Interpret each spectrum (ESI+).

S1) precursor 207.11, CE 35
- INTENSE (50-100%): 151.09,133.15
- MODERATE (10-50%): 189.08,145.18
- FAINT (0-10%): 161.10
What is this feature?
Ion formula probably C11H15N2O2+. Another ion of the same compound would help confirm this. Observed at 14.5 min.

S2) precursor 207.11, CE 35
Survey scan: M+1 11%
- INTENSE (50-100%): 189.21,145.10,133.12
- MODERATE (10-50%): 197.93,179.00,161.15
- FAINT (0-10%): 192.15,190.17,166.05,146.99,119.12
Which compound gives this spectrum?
Ion formula C11H15N2O2+; adduct and structure open. Another ion of the same compound would help confirm this. Observed at 14.4 min.

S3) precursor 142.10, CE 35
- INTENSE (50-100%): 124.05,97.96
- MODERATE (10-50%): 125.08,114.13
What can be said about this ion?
Ion formula probably C6H12N3O+. This scan alone may not settle the call. Observed at 14.6 min.

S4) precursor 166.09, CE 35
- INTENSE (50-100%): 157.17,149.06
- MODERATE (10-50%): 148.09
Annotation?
Ion formula C9H12NO2+; adduct and structure open. This scan alone may not settle the call. Observed at 14.5 min.

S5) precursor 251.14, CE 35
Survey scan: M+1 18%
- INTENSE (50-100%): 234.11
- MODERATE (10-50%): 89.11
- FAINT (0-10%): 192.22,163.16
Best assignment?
Ion formula probably C13H19N2O3+. This scan alone may not settle the call. (p = 0.72). Observed at 14.7 min.

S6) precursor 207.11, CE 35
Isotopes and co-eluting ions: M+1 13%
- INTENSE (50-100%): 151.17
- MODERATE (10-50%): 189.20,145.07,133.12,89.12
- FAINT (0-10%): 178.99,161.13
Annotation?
Ion formula probably C11H15N2O2+. Another ion of the same compound would help confirm this. Observed at 14.3 min.

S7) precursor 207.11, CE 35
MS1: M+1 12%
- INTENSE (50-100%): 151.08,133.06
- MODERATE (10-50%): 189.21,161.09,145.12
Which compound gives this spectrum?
Ion formula probably C11H15N2O2+. Another ion of the same compound would help confirm this. Observed at 14.2 min.

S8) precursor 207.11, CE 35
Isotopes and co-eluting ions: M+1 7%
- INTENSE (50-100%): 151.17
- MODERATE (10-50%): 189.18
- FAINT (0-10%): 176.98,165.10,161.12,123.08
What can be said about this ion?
Ion formula C11H15N2O2+; adduct and structure open. Another ion of the same compound would help confirm this. Observed at 14.5 min.

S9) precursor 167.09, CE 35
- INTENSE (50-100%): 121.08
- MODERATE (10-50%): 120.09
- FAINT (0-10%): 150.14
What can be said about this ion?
Ion formula C9H12NO2+; adduct and structure open. The selected precursor is its M+1 isotope peak. Observed at 14.2 min.

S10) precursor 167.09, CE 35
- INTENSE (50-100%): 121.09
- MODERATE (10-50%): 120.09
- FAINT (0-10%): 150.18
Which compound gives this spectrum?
Ion formula probably C9H12NO2+. The selected precursor is its M+1 isotope peak. Observed at 14.2 min.

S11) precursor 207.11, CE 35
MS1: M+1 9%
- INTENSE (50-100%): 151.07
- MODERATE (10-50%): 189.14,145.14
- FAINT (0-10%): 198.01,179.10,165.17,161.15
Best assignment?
Ion formula probably C11H15N2O2+. Another ion of the same compound would help confirm this. (p = 0.69). Observed at 14.4 min.

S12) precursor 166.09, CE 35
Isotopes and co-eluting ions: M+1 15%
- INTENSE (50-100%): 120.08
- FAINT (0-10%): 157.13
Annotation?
Ion formula C9H12NO2+; adduct and structure open. This scan alone may not settle the call. (p = 0.98). Observed at 14.5 min.

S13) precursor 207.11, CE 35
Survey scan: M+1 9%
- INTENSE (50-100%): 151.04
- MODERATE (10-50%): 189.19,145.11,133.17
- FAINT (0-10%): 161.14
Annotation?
Ion formula probably C11H15N2O2+. Another ion of the same compound would help confirm this. Observed at 14.5 min.

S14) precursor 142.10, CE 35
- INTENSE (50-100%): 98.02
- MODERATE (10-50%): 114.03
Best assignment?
Ion formula probably C6H12N3O+. This scan alone may not settle the call. Observed at 14.5 min.

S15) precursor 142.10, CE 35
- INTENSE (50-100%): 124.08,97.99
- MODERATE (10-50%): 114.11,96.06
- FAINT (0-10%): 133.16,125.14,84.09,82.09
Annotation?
Ion formula probably C6H12N3O+. This scan alone may not settle the call. Observed at 14.5 min.

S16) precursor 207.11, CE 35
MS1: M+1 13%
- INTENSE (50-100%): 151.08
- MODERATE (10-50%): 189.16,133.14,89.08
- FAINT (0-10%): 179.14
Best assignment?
Ion formula probably C11H15N2O2+. Another ion of the same compound would help confirm this. Observed at 14.2 min.

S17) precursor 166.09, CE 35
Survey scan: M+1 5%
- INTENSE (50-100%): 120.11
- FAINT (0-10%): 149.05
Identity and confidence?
Ion formula probably C9H12NO2+. This scan alone may not settle the call. Observed at 14.4 min.

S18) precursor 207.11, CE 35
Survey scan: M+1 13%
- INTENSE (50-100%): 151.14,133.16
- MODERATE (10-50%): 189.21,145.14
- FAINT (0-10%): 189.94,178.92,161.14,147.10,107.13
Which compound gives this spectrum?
Ion formula probably C11H15N2O2+. Another ion of the same compound would help confirm this. Observed at 14.3 min.

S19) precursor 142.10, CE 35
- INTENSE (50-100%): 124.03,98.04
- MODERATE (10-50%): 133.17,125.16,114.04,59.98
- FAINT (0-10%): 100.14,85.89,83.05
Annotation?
Ion formula probably C6H12N3O+. This scan alone may not settle the call. Observed at 14.7 min.

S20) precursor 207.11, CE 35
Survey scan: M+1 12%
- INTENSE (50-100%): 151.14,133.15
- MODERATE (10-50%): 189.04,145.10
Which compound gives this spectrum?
Ion formula probably C11H15N2O2+. Another ion of the same compound would help confirm this. Observed at 14.3 min.

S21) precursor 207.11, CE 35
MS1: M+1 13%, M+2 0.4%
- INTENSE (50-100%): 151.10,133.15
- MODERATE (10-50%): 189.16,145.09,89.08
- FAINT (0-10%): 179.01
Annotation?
Ion formula probably C11H15N2O2+. Another ion of the same compound would help confirm this. Observed at 14.2 min.

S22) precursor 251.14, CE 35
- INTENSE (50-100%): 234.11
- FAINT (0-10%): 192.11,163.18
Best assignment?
Ion formula probably C13H19N2O3+. This scan alone may not settle the call. Observed at 14.7 min.

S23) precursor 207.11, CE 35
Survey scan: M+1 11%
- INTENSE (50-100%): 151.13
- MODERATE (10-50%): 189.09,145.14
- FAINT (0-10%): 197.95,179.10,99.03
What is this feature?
Ion formula probably C11H15N2O2+. Another ion of the same compound would help confirm this. Observed at 14.4 min.

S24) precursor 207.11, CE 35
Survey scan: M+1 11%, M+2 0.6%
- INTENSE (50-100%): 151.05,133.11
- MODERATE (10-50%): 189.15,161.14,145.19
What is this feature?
Ion formula probably C11H15N2O2+. Another ion of the same compound would help confirm this. Observed at 14.1 min.

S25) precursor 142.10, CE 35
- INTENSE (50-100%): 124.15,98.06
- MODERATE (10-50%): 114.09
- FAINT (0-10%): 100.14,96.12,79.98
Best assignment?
Ion formula probably C6H12N3O+. This scan alone may not settle the call. Observed at 14.6 min.

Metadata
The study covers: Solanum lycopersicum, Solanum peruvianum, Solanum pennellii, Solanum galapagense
Acquired on: LTQ-FT (Thermo Fisher Scientific)
This injection: organism: Solanum pimpinellifolium; cultivar: LA1589; tissue: fruit
Dataset: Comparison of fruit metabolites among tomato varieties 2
